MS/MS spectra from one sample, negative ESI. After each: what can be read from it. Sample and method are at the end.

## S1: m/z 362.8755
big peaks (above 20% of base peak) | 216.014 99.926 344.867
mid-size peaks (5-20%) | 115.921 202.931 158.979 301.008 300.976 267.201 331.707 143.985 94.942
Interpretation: Likely inorganic or metal-containing ion. Estimated probability 0.65. It comes off at 0.6 min. Energy setting: 40.

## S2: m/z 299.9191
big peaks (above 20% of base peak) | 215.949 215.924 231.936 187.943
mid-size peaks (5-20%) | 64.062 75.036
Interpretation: Likely inorganic or metal-containing ion. Estimated probability 0.65. It comes off at 0.6 min. Energy setting: 40.

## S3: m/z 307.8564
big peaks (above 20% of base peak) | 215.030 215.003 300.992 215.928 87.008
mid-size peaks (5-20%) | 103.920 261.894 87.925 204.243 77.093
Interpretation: Tentative composition C7H4Br2NO3-. Much of the strong signal is not assigned to this ion. It comes off at 0.6 min. Energy setting: 40.

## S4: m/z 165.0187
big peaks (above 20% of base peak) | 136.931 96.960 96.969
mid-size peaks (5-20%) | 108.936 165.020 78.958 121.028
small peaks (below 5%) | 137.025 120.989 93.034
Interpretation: Tentative composition C8H5O4-. Much of the strong signal is not assigned to this ion. The spectrum may be mixed. It comes off at 0.6 min. Energy setting: 40.

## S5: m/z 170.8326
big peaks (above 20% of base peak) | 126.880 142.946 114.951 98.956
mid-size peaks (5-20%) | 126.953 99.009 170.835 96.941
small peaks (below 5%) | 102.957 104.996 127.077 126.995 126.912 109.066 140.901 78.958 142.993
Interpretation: Likely inorganic or metal-containing ion. Estimated probability 0.80. The spectrum may be mixed. It comes off at 0.6 min. Energy setting: 40.

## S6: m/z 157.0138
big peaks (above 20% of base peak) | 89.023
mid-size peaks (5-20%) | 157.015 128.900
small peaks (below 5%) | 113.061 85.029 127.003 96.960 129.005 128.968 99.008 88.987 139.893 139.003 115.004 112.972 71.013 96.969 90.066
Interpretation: No annotation. The spectrum may be mixed. It comes off at 0.6 min. Energy setting: 40.

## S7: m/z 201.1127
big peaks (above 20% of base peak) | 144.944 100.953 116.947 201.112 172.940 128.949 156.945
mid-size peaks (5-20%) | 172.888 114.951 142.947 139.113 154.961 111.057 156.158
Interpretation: Likely inorganic or metal-containing ion. Estimated probability 0.80. The spectrum may be mixed. It comes off at 0.6 min. Energy setting: 40.

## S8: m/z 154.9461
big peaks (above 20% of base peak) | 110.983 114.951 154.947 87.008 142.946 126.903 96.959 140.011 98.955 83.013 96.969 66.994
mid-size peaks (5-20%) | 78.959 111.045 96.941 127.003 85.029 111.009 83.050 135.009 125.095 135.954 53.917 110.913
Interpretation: Not annotated. The spectrum may be mixed. It comes off at 0.6 min. Energy setting: 40.

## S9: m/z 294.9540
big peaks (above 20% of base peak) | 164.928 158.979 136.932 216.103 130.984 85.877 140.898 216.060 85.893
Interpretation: Likely inorganic or metal-containing ion. Estimated probability 0.80. The spectrum may be mixed. It comes off at 0.6 min. Energy setting: 40.

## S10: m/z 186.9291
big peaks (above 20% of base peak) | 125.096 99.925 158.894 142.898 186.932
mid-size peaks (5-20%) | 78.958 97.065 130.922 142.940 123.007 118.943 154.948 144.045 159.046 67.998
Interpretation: Unassigned. The spectrum may be mixed. It comes off at 0.6 min. Energy setting: 40.

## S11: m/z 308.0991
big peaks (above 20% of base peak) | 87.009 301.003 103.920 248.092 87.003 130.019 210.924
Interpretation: Likely formula C11H19NO9 ([M-H]-, ion C11H18NO9-). Much of the strong signal is not assigned to this ion. The spectrum may be mixed. It comes off at 0.6 min. Energy setting: 40.

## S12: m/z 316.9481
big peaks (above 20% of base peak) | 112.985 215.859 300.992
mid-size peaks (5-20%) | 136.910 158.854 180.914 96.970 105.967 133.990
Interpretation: Likely inorganic or metal-containing ion. Estimated probability 0.65. It comes off at 0.6 min. Energy setting: 40.

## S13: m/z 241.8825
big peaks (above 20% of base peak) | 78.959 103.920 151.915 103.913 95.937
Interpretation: Likely inorganic or metal-containing ion. Estimated probability 0.65. It comes off at 0.6 min. Energy setting: 40.

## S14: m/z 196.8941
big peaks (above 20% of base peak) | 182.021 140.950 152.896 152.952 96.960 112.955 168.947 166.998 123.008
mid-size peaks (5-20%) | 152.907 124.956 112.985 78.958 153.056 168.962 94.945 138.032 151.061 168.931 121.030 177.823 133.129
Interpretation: Likely inorganic or metal-containing ion. Estimated probability 0.80. The spectrum may be mixed. It comes off at 0.6 min. Energy setting: 40.

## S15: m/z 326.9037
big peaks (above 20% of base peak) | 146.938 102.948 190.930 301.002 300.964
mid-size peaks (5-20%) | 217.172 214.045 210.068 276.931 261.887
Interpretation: Likely inorganic or metal-containing ion. Estimated probability 0.80. It comes off at 0.6 min. Energy setting: 40.

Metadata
Sample origin: Triticum aestivum
Mass spectrometer: Thermo Q Exactive HF-X Orbitrap
Method: negative polarity, C18
Extract: 80% methanol
Strain: Zhengmai 7698
Material: grain
This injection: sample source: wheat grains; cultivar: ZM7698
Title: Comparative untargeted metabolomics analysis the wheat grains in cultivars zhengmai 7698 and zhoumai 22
